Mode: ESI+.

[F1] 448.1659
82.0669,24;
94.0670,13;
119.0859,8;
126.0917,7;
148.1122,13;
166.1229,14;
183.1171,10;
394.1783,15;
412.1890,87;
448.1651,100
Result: Small ions: 166.1229 C10H16NO+, 148.1122 C10H14N+, 126.0917 C7H12NO+, 119.0859 C9H11+. It comes off at 7.4 min.

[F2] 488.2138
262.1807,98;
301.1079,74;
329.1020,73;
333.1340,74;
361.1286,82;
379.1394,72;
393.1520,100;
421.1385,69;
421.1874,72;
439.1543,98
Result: Ion formula probably C22H34NO11+. It comes off at 7.4 min.

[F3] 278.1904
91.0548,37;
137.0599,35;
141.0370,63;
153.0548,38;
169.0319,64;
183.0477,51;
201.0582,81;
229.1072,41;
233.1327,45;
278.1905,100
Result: Composition C20H24N+; not identified further. Some main peaks are unassigned, so the spectrum may be mixed. It comes off at 7.6 min.

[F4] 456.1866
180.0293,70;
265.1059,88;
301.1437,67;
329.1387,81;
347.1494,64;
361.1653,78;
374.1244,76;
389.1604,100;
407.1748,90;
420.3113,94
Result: Ion formula probably C21H30NO10+. It comes off at 7.6 min.
Peak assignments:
  180.0293 = C8H6NO4+
  301.1437 = C18H21O4+
  329.1387 = C19H21O5+
  347.1494 = C19H23O6+
  361.1653 = C20H25O6+ loss of CH5NO4
  374.1244 = C19H20NO7+ loss of C2H10O3

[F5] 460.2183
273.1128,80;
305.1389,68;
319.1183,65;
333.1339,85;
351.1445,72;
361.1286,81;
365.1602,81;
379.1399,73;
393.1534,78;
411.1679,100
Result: Likely formula C21H30O10 ([M+NH4]+, ion C21H34NO10+). It comes off at 7.6 min.
Peak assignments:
  333.1339 = C18H21O6+
  351.1445 = C18H23O7+
  361.1286 = C19H21O7+ loss of C2H13NO3
  365.1602 = C19H25O7+ loss of C2H9NO3
  379.1399 = C19H23O8+ loss of C2H11NO2

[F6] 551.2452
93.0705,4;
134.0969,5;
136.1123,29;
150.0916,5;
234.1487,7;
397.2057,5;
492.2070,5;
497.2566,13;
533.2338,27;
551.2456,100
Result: Small ions: 150.0916 C9H12NO+, 136.1123 C9H14N+, 134.0969 C9H12N+, 93.0705 C7H9+. It comes off at 7.6 min.

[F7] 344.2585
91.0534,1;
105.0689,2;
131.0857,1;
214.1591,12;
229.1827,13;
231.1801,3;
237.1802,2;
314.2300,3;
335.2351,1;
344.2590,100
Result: Likely formula C22H33NO2 ([M+H]+, ion C22H34NO2+). A better scan would help confirm this. It comes off at 7.6 min.
Peak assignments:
  131.0857 = C10H11+
  214.1591 = C15H20N+
  229.1827 = C16H23N+•
  344.2590 = C22H34NO2+ (precursor)

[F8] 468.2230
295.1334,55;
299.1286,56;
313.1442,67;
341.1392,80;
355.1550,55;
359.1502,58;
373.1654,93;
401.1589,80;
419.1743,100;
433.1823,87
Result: Composition C23H34NO9+; not identified further. It comes off at 7.6 min.
Peak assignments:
  341.1392 = C20H21O5+
  355.1550 = C21H23O5+
  359.1502 = C20H23O6+
  373.1654 = C21H25O6+ loss of C2H9NO3

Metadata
Source given for the study: environmental samples
Mass spectrometer: Q Exactive
Preparation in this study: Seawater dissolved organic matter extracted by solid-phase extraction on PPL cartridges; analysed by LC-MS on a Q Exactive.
Extract: solid-phase extraction, PPL cartridge
Material: seawater dissolved organic matter
Setting: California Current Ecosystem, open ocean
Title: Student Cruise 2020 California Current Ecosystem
Keywords: DOM, Ocean, CCE
